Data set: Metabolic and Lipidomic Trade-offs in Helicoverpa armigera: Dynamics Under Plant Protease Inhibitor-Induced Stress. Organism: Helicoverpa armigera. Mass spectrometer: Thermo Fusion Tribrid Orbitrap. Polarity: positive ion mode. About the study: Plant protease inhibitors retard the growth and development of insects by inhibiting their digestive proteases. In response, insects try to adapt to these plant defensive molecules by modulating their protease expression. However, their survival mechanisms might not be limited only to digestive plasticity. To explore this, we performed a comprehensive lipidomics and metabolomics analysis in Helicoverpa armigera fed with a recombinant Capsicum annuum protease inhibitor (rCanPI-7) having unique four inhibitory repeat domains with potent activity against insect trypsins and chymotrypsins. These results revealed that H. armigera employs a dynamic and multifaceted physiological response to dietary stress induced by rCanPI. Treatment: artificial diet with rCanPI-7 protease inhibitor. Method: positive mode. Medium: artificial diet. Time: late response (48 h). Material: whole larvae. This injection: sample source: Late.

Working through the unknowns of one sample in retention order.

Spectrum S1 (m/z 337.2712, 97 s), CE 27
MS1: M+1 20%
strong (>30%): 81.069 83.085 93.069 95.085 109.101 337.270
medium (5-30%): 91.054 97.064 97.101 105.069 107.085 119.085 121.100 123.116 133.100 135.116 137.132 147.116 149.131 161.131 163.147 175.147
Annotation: A weak lead: MG 18:2, C21H38O4, [M+H-H2O]+. Confidence 0.50.
Assigned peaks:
  81.069 = C6H9+
  83.085 = C6H11+
  91.054 = C7H7+
  93.069 = C7H9+
  95.085 = C7H11+
  97.064 = C6H9O+
  97.101 = C7H13+
  105.069 = C8H9+
  107.085 = C8H11+
  109.101 = C8H13+
  119.085 = C9H11+
  121.100 = C9H13+
  123.116 = C9H15+
  133.100 = C10H13+
  135.116 = C10H15+
  137.132 = C10H17+
  147.116 = C11H15+ (C10H22O3 lost)
  149.131 = C11H17+ (C10H20O3 lost)
  161.131 = C12H17+ (C9H20O3 lost)
  163.147 = C12H19+ (C9H18O3 lost)
  175.147 = C13H19+ (C8H18O3 lost)
  337.270 = C21H37O3+ precursor

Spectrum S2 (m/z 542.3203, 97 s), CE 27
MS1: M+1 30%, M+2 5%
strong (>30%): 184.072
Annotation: Likely formula C28H48NO7P ([M+H]+, ion C28H49NO7P+). Likely class: Glycerophospholipids. A better scan would help confirm this. Confidence 0.91.
Assigned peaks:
  184.072 = C5H15NO4P+

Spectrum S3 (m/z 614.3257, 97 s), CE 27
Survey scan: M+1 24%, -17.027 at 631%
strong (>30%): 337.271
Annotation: A weak lead: LPI 18:2, C27H49O12P, [M+NH4]+. Another ion of the same compound would help confirm this. Confidence 0.64.
Assigned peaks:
  337.271 = C21H37O3+

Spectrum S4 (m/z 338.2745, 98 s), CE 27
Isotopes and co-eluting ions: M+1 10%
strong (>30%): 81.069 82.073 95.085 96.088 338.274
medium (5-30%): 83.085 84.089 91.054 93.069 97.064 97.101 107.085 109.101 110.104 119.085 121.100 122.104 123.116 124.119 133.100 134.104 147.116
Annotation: Probably MG 18:2, C21H38O4, as [M+H-H2O]+. The selected precursor is its M+1 isotope peak. Confidence 0.73.

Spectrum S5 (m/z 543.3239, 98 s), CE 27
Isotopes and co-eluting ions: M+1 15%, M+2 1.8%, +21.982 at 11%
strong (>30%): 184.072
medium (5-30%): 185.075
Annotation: A weak lead: LPC 20:5 or its isomer PC O-20:5, C28H48NO7P, [M+H]+. The selected precursor is its M+1 isotope peak. Confidence 0.60.

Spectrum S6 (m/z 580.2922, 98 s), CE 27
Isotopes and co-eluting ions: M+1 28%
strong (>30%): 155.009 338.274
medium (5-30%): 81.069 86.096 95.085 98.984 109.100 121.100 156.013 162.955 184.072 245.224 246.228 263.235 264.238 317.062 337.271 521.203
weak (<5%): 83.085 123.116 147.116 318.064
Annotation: Low-mass fragments fit 86.096 C5H12N+, 81.069 C6H9+. Formula candidates: C28H47NNaO8S+ 0.10.

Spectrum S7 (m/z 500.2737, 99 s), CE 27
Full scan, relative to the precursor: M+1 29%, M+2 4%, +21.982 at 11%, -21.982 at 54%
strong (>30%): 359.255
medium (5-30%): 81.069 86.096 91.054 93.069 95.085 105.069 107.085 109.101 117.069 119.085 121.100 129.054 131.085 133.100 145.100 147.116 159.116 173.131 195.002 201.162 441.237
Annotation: A weak lead: LPE 20:5, C25H42NO7P, [M+H]+. A better scan would help confirm this. Confidence 0.65.
Assigned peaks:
  81.069 = C6H9+
  86.096 = C5H12N+
  91.054 = C7H7+
  93.069 = C7H9+
  95.085 = C7H11+
  105.069 = C8H9+
  107.085 = C8H11+
  109.101 = C8H13+
  117.069 = C9H9+
  119.085 = C9H11+
  121.100 = C9H13+
  129.054 = C6H9O3+
  131.085 = C10H11+
  133.100 = C10H13+
  145.100 = C11H13+
  147.116 = C11H15+
  159.116 = C12H15+
  173.131 = C13H17+
  201.162 = C15H21+
  359.255 = C23H35O3+ (C2H8NO4P lost)
  441.237 = C23H38O6P+ (C2H5NO lost)

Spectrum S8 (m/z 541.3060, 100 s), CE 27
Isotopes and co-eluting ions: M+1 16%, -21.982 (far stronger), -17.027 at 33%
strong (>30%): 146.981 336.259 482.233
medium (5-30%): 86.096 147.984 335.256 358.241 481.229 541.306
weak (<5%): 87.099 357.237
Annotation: Ion formula probably C27H46N2O7P+. Another ion of the same compound would help confirm this.

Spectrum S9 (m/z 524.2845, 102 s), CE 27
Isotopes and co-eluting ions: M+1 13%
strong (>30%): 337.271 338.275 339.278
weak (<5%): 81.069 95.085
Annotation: Formula candidates: C25H43NNaO9+ 0.09.

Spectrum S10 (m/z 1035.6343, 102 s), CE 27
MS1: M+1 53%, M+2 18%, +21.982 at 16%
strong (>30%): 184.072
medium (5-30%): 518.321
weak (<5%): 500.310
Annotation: Probably LPC 18:3, C26H48NO7P, as [2M+H]+. Another ion of the same compound would help confirm this. Confidence 0.77.
Assigned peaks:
  184.072 = C5H15NO4P+

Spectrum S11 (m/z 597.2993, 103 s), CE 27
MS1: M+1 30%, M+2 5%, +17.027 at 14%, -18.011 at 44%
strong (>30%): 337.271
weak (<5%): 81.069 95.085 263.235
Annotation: Probably LPI 18:2, C27H49O12P, as [M+H]+. Confidence 0.73.
Assigned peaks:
  95.085 = C7H11+
  337.271 = C21H37O3+

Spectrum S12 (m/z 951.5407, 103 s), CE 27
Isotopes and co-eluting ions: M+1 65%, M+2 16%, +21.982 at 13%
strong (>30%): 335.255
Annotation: Probably LPE 18:3, C23H42NO7P, as [2M+H]+. Another ion of the same compound would help confirm this. Confidence 0.87.

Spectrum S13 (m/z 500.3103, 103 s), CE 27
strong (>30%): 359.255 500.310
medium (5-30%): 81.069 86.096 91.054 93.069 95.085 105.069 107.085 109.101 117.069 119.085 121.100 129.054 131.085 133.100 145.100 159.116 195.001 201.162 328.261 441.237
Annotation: Low-mass fragments fit 95.085 C7H11+, 86.096 C5H12N+. The spectrum may be mixed.

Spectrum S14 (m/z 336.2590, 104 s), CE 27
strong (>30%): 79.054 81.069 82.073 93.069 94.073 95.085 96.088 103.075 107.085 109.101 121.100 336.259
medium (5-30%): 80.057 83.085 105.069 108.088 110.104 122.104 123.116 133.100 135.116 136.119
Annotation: Ion formula probably C21H35O3+. The selected precursor is its M+1 isotope peak. Confidence 0.62.

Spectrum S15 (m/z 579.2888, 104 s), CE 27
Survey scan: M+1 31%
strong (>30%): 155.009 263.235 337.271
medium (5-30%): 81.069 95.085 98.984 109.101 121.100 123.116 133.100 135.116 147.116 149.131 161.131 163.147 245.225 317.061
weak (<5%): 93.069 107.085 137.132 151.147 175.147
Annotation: A weak lead: LPI 18:2, C27H49O12P, [M+H-H2O]+. Another ion of the same compound would help confirm this. Confidence 0.62.
Assigned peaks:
  81.069 = C6H9+
  93.069 = C7H9+
  95.085 = C7H11+
  98.984 = H4O4P+
  107.085 = C8H11+
  109.101 = C8H13+
  121.100 = C9H13+
  123.116 = C9H15+
  133.100 = C10H13+
  135.116 = C10H15+
  137.132 = C10H17+
  147.116 = C11H15+
  149.131 = C11H17+
  151.147 = C11H19+
  155.009 = C3H8O5P+
  161.131 = C12H17+
  163.147 = C12H19+
  175.147 = C13H19+
  245.225 = C18H29+
  263.235 = C18H31O+
  337.271 = C21H37O3+

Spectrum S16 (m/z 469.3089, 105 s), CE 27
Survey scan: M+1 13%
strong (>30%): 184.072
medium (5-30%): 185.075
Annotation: Ion formula C22H47NO7P+; adduct and structure open. The selected precursor is its M+1 isotope peak. Confidence 0.91.

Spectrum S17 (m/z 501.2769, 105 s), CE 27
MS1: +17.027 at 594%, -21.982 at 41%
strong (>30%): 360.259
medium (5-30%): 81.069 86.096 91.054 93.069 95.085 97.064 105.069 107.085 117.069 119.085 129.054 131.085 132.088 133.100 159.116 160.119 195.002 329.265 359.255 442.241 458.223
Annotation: A weak lead: LPE 20:5, C25H42NO7P, [M+H]+. The selected precursor is its M+1 isotope peak. Confidence 0.53.

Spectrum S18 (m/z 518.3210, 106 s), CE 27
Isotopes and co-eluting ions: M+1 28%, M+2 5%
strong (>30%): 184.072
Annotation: Probably LPC 18:3, C26H48NO7P, as [M+H]+. Another ion of the same compound would help confirm this. Confidence 0.71.
Assigned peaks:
  184.072 = C5H15NO4P+

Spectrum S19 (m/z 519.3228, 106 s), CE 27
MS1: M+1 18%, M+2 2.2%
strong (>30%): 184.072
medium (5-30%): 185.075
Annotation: A weak lead: LPC 18:3, C26H48NO7P, [M+H]+. The selected precursor is its M+1 isotope peak. Confidence 0.58.

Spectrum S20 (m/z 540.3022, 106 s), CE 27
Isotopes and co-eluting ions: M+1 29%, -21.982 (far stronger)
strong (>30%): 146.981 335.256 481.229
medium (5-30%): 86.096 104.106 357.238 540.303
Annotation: A weak lead: LPC 18:3, C26H48NO7P, [M+Na]+. Confidence 0.63.
Assigned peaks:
  86.096 = C5H12N+
  104.106 = C5H14NO+
  146.981 = C2H5NaO4P+
  481.229 = C23H39NaO7P+ (C3H9N lost)
  540.303 = C26H48NNaO7P+ precursor

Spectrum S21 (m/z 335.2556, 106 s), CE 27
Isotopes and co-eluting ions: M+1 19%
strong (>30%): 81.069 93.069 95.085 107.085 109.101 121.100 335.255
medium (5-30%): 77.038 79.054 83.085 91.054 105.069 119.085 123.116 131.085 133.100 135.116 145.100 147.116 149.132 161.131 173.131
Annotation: A weak lead: MG 18:3, C21H36O4, [M+H-H2O]+. Confidence 0.69.
Assigned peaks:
  77.038 = C6H5+
  79.054 = C6H7+
  81.069 = C6H9+
  83.085 = C6H11+
  91.054 = C7H7+
  93.069 = C7H9+
  95.085 = C7H11+
  105.069 = C8H9+
  107.085 = C8H11+
  109.101 = C8H13+
  119.085 = C9H11+
  121.100 = C9H13+
  123.116 = C9H15+
  131.085 = C10H11+
  133.100 = C10H13+
  135.116 = C10H15+
  145.100 = C11H13+ (C10H22O3 lost)
  147.116 = C11H15+ (C10H20O3 lost)
  149.132 = C11H17+ (C10H18O3 lost)
  161.131 = C12H17+ (C9H18O3 lost)
  173.131 = C13H17+ (C8H18O3 lost)
  335.255 = C21H35O3+ precursor

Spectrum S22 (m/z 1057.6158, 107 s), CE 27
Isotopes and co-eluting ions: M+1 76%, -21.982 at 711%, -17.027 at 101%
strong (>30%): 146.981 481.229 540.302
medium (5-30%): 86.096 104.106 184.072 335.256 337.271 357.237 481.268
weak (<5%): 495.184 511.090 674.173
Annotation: A weak lead: LPC 18:3, C26H48NO7P, [2M+Na]+. Another ion of the same compound would help confirm this. Confidence 0.64.
Assigned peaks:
  86.096 = C5H12N+
  104.106 = C5H14NO+
